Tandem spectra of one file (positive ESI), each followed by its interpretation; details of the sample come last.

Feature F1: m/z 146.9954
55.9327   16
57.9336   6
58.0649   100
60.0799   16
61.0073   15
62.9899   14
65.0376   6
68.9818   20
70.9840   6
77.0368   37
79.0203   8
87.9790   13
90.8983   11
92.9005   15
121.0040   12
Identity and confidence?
Reads as inorganic or metal-containing ion. This scan alone may not settle the call. Confidence 0.77. Retention time: 64 s.

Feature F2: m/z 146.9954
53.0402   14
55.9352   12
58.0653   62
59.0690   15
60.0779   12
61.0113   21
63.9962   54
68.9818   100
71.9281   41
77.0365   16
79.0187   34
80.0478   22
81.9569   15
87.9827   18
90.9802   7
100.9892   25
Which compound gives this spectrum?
Reads as inorganic or metal-containing ion. This scan alone may not settle the call. Confidence 0.76. Retention time: 62 s.

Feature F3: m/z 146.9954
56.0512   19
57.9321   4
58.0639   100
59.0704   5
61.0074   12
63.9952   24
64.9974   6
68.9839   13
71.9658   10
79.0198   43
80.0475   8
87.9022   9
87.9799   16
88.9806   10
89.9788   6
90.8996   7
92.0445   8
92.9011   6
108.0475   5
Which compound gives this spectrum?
Reads as inorganic or metal-containing ion. This scan alone may not settle the call. Confidence 0.78. Retention time: 66 s.

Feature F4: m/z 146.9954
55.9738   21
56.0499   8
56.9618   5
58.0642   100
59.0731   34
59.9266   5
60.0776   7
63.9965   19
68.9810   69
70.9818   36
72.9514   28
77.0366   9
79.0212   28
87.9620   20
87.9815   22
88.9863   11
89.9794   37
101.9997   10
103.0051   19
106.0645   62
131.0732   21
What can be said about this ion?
Reads as inorganic or metal-containing ion. This scan alone may not settle the call. Confidence 0.78. Retention time: 64 s.

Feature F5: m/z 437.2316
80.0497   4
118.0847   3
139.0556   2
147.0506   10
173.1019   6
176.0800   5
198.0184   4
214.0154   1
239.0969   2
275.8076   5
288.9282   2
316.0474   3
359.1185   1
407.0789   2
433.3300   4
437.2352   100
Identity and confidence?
Small ions: 173.1019 C6H13N4O2+, 118.0847 C5H12NO2+, 80.0497 C5H6N+. Retention time: 62 s.

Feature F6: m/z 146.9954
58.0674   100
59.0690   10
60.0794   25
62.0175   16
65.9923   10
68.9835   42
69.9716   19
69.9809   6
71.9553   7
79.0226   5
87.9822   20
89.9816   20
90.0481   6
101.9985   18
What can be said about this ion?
Reads as inorganic or metal-containing ion. This scan alone may not settle the call. Confidence 0.78. Retention time: 61 s.

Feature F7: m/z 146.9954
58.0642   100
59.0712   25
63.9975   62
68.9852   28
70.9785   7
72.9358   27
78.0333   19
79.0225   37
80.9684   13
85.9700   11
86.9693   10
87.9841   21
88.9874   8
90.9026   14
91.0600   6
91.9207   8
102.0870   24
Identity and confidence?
Reads as inorganic or metal-containing ion. This scan alone may not settle the call. Confidence 0.78. Retention time: 65 s.

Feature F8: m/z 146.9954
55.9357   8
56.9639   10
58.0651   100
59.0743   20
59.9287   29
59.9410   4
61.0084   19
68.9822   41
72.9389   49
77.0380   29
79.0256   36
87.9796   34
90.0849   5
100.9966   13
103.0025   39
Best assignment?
Reads as inorganic or metal-containing ion. This scan alone may not settle the call. Confidence 0.78. Retention time: 62 s.

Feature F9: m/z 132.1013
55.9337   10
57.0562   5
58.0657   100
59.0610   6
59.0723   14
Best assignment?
Ion C6H14NO2+, likely [M+H]+ of C6H13NO2; structure open. Confidence 0.70. Retention time: 62 s.
Peaks: 58.0657: C3H8N+
Possible structures (probability): Alanine betaine, CC(C(=O)[O-])[N+](C)(C)C as [M+H]+: 0.20; (2-methoxy-2-oxoethyl)-trimethylazanium, COC(=O)C[N+](C)(C)C as [M]+: 0.06; Beta-alanine betaine, C[N+](C)(C)CCC(=O)[O-] as [M+H]+: 0.05; (3-hydroxy-2-oxopropyl)-trimethylazanium, C[N+](C)(C)CC(=O)CO as [M]+: 0.03; other: 0.66

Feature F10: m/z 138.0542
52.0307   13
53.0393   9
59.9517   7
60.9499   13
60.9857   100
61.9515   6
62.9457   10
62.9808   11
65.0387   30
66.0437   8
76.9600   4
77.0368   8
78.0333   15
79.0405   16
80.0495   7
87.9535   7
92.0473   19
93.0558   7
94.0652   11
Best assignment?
The ion is C7H8NO2+. This scan alone may not settle the call. Some main peaks are unassigned, so the spectrum may be mixed. Retention time: 65 s.

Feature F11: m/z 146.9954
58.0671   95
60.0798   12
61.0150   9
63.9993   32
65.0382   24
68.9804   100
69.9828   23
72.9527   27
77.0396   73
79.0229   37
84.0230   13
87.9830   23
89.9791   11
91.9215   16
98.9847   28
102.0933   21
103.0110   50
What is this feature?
Reads as inorganic or metal-containing ion. This scan alone may not settle the call. Confidence 0.78. Retention time: 63 s.

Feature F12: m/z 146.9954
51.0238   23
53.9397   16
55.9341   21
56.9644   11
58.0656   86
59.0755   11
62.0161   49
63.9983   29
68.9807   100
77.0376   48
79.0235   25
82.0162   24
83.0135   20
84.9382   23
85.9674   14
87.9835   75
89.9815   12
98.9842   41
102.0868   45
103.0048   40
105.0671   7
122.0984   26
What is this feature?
Reads as inorganic or metal-containing ion. This scan alone may not settle the call. Confidence 0.77. Retention time: 63 s.

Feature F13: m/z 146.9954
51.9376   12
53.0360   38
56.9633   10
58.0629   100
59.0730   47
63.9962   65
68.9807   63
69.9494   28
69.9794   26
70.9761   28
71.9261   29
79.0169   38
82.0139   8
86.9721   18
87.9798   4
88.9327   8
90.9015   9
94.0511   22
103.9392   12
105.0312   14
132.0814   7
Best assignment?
Reads as inorganic or metal-containing ion. This scan alone may not settle the call. Confidence 0.77. Retention time: 67 s.

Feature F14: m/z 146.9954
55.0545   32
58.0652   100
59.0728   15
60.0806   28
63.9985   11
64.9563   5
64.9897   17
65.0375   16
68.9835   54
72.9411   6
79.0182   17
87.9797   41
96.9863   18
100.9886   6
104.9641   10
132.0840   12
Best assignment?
Reads as inorganic or metal-containing ion. This scan alone may not settle the call. Confidence 0.76. Retention time: 66 s.

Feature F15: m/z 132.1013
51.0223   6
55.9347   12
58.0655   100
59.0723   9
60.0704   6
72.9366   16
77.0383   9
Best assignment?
Ion C6H14NO2+, likely [M+H]+ of C6H13NO2; structure open. Class: Carboxylic acids and derivatives. Confidence 0.71. Retention time: 61 s.
Peaks: 51.0223: C4H3+; 58.0655: C3H8N+

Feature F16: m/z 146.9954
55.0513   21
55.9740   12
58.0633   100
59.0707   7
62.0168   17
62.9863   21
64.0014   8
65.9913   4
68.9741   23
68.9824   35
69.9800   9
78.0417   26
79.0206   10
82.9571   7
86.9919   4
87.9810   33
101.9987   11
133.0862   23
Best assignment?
Reads as inorganic or metal-containing ion. This scan alone may not settle the call. Confidence 0.78. Retention time: 65 s.

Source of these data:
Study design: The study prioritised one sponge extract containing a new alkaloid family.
Method: UPLC-QTOF MS/MS, Agilent 6545
Run type: standard
Title: Marine Specimens Lab
MassIVE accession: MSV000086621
